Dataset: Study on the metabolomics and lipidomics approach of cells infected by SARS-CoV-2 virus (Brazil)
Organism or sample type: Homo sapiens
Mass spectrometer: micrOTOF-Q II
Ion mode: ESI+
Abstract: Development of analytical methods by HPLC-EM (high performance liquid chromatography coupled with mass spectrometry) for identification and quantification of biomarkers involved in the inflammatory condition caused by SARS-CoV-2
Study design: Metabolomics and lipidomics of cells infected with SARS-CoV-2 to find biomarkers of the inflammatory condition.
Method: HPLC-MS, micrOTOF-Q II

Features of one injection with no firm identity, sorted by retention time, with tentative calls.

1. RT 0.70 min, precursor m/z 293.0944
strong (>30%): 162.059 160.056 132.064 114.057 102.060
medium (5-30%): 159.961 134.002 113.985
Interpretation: The ion is C10H17N2O8+. Some main peaks are unassigned, so the spectrum may be mixed.

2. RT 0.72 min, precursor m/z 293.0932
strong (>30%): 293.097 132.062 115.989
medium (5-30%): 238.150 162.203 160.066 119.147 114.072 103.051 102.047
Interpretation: Best ion formula, uncertain: C10H17N2O8+. This scan alone may not settle the call.

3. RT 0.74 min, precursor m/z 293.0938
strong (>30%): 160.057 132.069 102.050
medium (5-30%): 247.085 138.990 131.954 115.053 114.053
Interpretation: Best ion formula, uncertain: C10H17N2O8+. This scan alone may not settle the call.

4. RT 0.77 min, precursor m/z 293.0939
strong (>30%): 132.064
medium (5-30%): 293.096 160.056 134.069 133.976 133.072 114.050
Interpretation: [M+H]+ of C10H16N2O8; best candidate, uncertain: EDTA, O=C(O)CN(CCN(CC(=O)O)CC(=O)O)CC(=O)O. Likely class: Carboxylic acids and derivatives. This scan alone may not settle the call.
Chance of each structure for C10H16N2O8 [M+H]+: EDTA, O=C(O)CN(CCN(CC(=O)O)CC(=O)O)CC(=O)O (69%) | O=CC(O)N(CCN(CC(=O)O)CC(=O)O)CC(=O)O (5%) | none of these (26%)
Assigned peaks: 132.064 = C5H10NO3+ (loss of C5H7NO5) | 293.096 = precursor

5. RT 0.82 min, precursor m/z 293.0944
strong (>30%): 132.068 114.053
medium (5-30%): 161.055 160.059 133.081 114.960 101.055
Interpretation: [M+H]+ of C10H16N2O8, probably EDTA, O=C(O)CN(CCN(CC(=O)O)CC(=O)O)CC(=O)O. Likely class: Carboxylic acids and derivatives. This scan alone may not settle the call.
Chance of each structure for C10H16N2O8 [M+H]+: EDTA, O=C(O)CN(CCN(CC(=O)O)CC(=O)O)CC(=O)O (87%) | none of these (13%)
Assigned peaks: 132.068 = C8H8N2+• | 160.059 = C6H10NO4+ (*CCN(CC(=O)O)CC(=O)O) | 161.055 = C5H9N2O4+ (loss of C5H8O4)

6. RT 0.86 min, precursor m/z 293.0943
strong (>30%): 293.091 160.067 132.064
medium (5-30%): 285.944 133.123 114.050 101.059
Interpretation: Fragments with one fitting formula: 132.064 C5H10NO3+. Formula candidates: C14H17N2O3S+ (86% of fragment height).

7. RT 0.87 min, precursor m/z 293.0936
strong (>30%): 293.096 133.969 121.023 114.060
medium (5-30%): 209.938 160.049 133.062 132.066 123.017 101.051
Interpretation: The ion is C10H17N2O8+. This scan alone may not settle the call. Some main peaks are unassigned, so the spectrum may be mixed.

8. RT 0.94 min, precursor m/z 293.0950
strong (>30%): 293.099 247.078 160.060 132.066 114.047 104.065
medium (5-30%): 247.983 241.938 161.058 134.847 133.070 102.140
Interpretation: The ion is C10H17N2O8+.

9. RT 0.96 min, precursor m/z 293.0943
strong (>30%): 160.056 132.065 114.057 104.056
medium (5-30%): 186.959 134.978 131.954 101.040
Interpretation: The ion is C10H17N2O8+. This scan alone may not settle the call.

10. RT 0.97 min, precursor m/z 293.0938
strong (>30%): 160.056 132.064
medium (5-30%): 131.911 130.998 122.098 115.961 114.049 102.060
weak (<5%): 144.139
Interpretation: Best ion formula, uncertain: C10H17N2O8+. This scan alone may not settle the call.

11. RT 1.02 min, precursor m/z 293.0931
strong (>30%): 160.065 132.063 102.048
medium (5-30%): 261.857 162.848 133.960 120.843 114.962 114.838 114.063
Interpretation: Best ion formula, uncertain: C14H17N2O3S+.

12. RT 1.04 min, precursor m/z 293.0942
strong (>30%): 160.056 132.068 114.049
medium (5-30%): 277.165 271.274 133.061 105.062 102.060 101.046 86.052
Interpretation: The ion is C10H17N2O8+. This scan alone may not settle the call.

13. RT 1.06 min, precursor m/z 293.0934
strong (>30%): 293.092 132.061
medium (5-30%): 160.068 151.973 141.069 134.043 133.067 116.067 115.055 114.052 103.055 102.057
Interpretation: The ion is C10H17N2O8+. This scan alone may not settle the call.

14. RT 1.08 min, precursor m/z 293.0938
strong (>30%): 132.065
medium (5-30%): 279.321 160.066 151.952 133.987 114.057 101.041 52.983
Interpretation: [M+H]+ of C10H16N2O8; best candidate, uncertain: EDTA, O=C(O)CN(CCN(CC(=O)O)CC(=O)O)CC(=O)O. This scan alone may not settle the call.
Chance of each structure for C10H16N2O8 [M+H]+: EDTA, O=C(O)CN(CCN(CC(=O)O)CC(=O)O)CC(=O)O (68%) | none of these (32%)
Assigned peaks: 132.065 = C5H10NO3+ (loss of C5H7NO5)

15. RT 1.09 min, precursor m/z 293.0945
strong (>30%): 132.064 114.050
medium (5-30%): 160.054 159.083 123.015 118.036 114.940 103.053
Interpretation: The ion is C10H17N2O8+.

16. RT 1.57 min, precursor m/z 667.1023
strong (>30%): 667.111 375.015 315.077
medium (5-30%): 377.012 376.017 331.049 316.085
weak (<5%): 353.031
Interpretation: Formula candidates: C35H23O14+ (97% of fragment height).

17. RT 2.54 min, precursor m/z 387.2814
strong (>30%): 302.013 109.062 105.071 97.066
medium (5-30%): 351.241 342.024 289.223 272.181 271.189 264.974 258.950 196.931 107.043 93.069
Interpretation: Fragments with one fitting formula: 105.071 C8H9+, 93.069 C7H9+.

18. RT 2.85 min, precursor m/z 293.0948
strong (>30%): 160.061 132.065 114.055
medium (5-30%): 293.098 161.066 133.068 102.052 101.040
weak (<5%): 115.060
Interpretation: [M+H]+ of C10H16N2O8, probably EDTA, O=C(O)CN(CCN(CC(=O)O)CC(=O)O)CC(=O)O. Likely class: Carboxylic acids and derivatives.
Chance of each structure for C10H16N2O8 [M+H]+: EDTA, O=C(O)CN(CCN(CC(=O)O)CC(=O)O)CC(=O)O (89%) | none of these (11%)
Assigned peaks: 114.055 = C5H8NO2+ (loss of C5H9NO6) | 132.065 = C5H10NO3+ (loss of C5H7NO5) | 160.061 = C9H8N2O+• | 293.098 = precursor

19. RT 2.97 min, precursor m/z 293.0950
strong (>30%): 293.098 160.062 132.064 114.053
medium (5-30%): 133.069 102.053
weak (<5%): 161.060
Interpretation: [M+H]+ of C10H16N2O8, probably EDTA, O=C(O)CN(CCN(CC(=O)O)CC(=O)O)CC(=O)O. Likely class: Carboxylic acids and derivatives. This scan alone may not settle the call.
Chance of each structure for C10H16N2O8 [M+H]+: EDTA, O=C(O)CN(CCN(CC(=O)O)CC(=O)O)CC(=O)O (88%) | none of these (12%)
Assigned peaks: 132.064 = C5H10NO3+ (loss of C5H7NO5) | 160.062 = C9H8N2O+• | 293.098 = precursor

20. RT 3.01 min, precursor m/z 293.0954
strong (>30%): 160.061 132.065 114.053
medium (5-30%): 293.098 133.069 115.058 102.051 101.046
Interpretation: [M+H]+ of C10H16N2O8, probably EDTA, O=C(O)CN(CCN(CC(=O)O)CC(=O)O)CC(=O)O.
Chance of each structure for C10H16N2O8 [M+H]+: EDTA, O=C(O)CN(CCN(CC(=O)O)CC(=O)O)CC(=O)O (88%) | none of these (12%)
Assigned peaks: 114.053 = C5H8NO2+ (loss of C5H9NO6) | 132.065 = C5H10NO3+ (loss of C5H7NO5) | 160.061 = C6H10NO4+ (*CCN(CC(=O)O)CC(=O)O) | 293.098 = precursor

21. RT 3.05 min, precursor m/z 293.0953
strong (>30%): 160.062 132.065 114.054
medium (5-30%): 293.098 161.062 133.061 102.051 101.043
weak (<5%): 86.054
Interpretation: [M+H]+ of C10H16N2O8, probably EDTA, O=C(O)CN(CCN(CC(=O)O)CC(=O)O)CC(=O)O. Likely class: Carboxylic acids and derivatives.
Chance of each structure for C10H16N2O8 [M+H]+: EDTA, O=C(O)CN(CCN(CC(=O)O)CC(=O)O)CC(=O)O (89%) | none of these (11%)
Assigned peaks: 114.054 = C5H8NO2+ (loss of C5H9NO6) | 132.065 = C5H10NO3+ (loss of C5H7NO5) | 133.061 = C4H9N2O3+ (loss of C6H8O5) | 160.062 = C9H8N2O+• | 293.098 = precursor

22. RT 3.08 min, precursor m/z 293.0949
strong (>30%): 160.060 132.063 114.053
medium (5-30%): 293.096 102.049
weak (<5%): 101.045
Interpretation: The ion is C10H17N2O8+. This scan alone may not settle the call.
